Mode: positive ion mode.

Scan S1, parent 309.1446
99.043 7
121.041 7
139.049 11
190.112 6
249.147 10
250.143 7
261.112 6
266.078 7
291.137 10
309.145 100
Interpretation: Ion formula probably C15H21N2O5+. The call may need more than this one scan. RT = 2.8 min.
Fragment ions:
  99.043 C5H7O2+
  121.041 C6H5N2O+
  139.049 C6H7N2O2+
  250.143 C14H20NO3+ (loss of CHNO2)
  291.137 C15H19N2O4+ (loss of H2O)
  309.145 C15H21N2O5+ (precursor)

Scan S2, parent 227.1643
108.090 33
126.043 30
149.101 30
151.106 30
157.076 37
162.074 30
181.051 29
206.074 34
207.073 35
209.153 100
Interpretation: Ion formula probably C13H23O3+. Much of the strong signal is not assigned to this ion. RT = 2.8 min

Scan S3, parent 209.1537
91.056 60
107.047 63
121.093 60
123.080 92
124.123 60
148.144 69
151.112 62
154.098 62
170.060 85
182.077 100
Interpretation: Ion formula probably C13H21O2+. RT = 2.8 min

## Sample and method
Source: Homo sapiens
Mass spectrometer: maXis
Method: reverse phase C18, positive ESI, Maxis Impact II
Clinical group: healthy
Time: Week 8
Material: skin swab, upper back
Study: Lululemon clothes study
Repository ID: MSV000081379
